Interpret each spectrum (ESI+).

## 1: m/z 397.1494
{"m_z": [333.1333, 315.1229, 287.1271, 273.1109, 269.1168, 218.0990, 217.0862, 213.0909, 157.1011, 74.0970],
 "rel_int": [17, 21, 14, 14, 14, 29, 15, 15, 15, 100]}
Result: C19H25O9+; most likely C19H24O9 as [M+H]+. No structure assigned. (p = 0.86). Retention time: 3.3 min.
Fragment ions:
- 333.1333: C18H21O6+ (CH2O2 + H2O lost)
- 315.1229: C18H19O5+ (CH6O4 lost)
- 217.0862: C13H13O3+
- 213.0909: C14H13O2+
- 157.1011: C12H13+

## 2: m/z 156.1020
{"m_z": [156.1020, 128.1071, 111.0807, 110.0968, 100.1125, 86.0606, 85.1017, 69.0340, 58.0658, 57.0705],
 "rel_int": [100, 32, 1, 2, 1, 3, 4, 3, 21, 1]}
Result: C8H14NO2+; most likely C8H13NO2 as [M+H]+. No structure assigned. (p = 0.89). Retention time: 3.3 min.
Fragment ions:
- 156.1020: C8H14NO2+ (precursor)
- 128.1071: C7H14NO+ (CO lost)
- 111.0807: C7H11O+ (CH3NO lost)
- 110.0968: C7H12N+ (CH2O2 lost)
- 86.0606: C4H8NO+ (C4H6O lost)
- 85.1017: C6H13+ (C2HNO2 lost)
- 69.0340: C4H5O+ (C4H9NO lost)
- 58.0658: C3H8N+ (C5H6O2 lost)
Candidates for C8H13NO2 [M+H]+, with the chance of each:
- 3,3,4,4-tetramethylpyrrolidine-2,5-dione, CC1(C)C(=O)NC(=O)C1(C)C (0.12)
- 3-methyl-4-propan-2-ylpyrrolidine-2,5-dione, CC(C)C1C(=O)NC(=O)C1C (0.03)
- something else (0.85)

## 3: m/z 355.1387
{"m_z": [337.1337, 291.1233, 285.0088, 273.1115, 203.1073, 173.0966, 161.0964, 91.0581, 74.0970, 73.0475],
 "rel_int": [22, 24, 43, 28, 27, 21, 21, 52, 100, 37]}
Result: C17H23O8+; most likely C17H22O8 as [M+H]+. No structure assigned. (p = 0.92). Retention time: 3.4 min.
Fragment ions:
- 291.1233: C16H19O5+ (CH2O2 + H2O lost)
- 203.1073: C13H15O2+
- 173.0966: C12H13O+
- 161.0964: C11H13O+

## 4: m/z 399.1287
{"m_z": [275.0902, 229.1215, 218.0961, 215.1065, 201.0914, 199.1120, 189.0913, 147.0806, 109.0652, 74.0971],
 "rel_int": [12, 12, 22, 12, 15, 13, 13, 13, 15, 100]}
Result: C18H23O10+; most likely C18H22O10 as [M+H]+. No structure assigned. (p = 0.73). Retention time: 3.4 min.
Fragment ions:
- 215.1065: C14H15O2+
- 201.0914: C13H13O2+
- 199.1120: C14H15O+
- 189.0913: C12H13O2+
- 147.0806: C10H11O+
- 109.0652: C7H9O+

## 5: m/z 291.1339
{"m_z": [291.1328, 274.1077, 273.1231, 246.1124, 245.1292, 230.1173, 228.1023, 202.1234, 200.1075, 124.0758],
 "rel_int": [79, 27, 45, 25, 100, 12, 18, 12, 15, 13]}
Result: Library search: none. No formula scored well. Precursor loses NH3 to 274.1077, H2O to 273.1231, CH3NO to 246.1124, CH2O2 to 245.1292. Fragments with one fitting formula: 124.0758 C7H10NO+. Retention time: 3.2 min.

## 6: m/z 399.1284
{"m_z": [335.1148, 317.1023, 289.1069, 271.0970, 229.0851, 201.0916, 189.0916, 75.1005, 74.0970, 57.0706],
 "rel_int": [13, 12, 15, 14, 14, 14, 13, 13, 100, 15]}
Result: C18H23O10+; most likely C18H22O10 as [M+H]+. No structure assigned. Retention time: 3.0 min.

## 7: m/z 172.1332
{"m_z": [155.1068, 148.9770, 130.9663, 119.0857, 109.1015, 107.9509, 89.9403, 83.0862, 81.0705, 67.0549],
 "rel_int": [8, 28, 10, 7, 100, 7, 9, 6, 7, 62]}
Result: C9H18NO2+; most likely C9H14O2 as [M+NH4]+. No structure assigned. (p = 0.89). Retention time: 3.5 min.
Fragment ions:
- 155.1068: C9H15O2+ (NH3 lost)
- 119.0857: C9H11+ (2 H2O + NH3 lost)
- 109.1015: C8H13+ (CH5NO2 lost)
- 83.0862: C6H11+ (C3H7NO2 lost)
- 81.0705: C6H9+ (C3H9NO2 lost)
- 67.0549: C5H7+

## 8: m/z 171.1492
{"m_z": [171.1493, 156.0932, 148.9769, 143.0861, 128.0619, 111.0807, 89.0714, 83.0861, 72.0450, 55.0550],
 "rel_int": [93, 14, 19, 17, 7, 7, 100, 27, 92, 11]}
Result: Tentatively 3-Cyclohexyl-1,1-dimethylurea, CN(C)C(=O)NC1CCCCC1 (C9H18N2O, [M+H]+). (p = 0.55). Retention time: 3.3 min.
Fragment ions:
- 171.1493: C9H19N2O+ (precursor)
- 111.0807: C7H11O+ (C2H8N2 lost)
- 89.0714: C3H9N2O+ (C6H10 lost)
- 83.0861: C6H11+ (C3H8N2O lost)
- 72.0450: C3H6NO+ (C6H13N lost)
- 55.0550: C4H7+
Candidates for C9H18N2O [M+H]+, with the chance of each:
- 3-Cyclohexyl-1,1-dimethylurea, CN(C)C(=O)NC1CCCCC1 (0.55)
- something else (0.45)

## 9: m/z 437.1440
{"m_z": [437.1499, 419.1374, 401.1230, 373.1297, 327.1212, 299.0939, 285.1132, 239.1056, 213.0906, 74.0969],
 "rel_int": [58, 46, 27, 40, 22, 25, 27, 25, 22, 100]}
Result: Tentative composition C21H25O10+. A better scan would help confirm this. Retention time: 3.3 min.

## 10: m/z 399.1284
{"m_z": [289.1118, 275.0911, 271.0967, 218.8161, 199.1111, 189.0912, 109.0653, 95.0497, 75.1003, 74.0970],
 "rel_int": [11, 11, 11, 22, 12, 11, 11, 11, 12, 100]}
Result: Tentative composition C18H23O10+. A better scan would help confirm this. Some main peaks are unassigned, so the spectrum may be mixed. Retention time: 3.1 min.

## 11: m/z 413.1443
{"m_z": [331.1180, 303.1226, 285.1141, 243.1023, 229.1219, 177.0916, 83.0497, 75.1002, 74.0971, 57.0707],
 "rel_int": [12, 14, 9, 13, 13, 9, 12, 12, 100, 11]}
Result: Tentative composition C19H25O10+. Some main peaks are unassigned, so the spectrum may be mixed. Retention time: 3.5 min.

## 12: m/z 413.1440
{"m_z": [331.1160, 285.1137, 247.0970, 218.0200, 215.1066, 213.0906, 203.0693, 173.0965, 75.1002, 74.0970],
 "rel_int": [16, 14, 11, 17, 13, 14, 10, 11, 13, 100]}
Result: Ion formula C19H25O10+; adduct and structure open. A better scan would help confirm this. Some main peaks are unassigned, so the spectrum may be mixed. Retention time: 3.4 min.

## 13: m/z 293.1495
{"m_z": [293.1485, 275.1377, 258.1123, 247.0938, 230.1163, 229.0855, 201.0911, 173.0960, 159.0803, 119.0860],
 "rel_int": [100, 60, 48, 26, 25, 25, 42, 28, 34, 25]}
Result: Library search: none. No formula scored well. Precursor loses H2O + NH3 to 258.1123. Fragments with one fitting formula: 119.0860 C9H11+. Retention time: 3.5 min.

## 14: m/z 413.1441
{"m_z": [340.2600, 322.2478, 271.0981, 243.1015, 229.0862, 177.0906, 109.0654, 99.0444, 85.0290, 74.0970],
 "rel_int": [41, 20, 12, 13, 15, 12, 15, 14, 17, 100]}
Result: Tentative composition C19H25O10+. Retention time: 3.3 min.

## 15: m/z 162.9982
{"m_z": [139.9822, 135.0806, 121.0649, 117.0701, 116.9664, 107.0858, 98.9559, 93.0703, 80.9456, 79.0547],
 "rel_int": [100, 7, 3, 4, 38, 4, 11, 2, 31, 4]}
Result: Reads as inorganic or metal-containing ion. A better scan would help confirm this. (p = 0.78). Retention time: 3.3 min.

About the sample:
Source given for the study: environmental samples
MS platform: Q Exactive HF
Preparation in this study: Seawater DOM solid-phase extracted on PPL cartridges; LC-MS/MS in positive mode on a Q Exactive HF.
Extract: PPL solid-phase extraction
Setting: ocean cast 43
Material: seawater dissolved organic matter
Method: LC-MS/MS positive mode, Q Exactive HF
Project: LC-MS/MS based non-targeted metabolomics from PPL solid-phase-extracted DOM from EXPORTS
Tags: DOM, LC-MS/MS
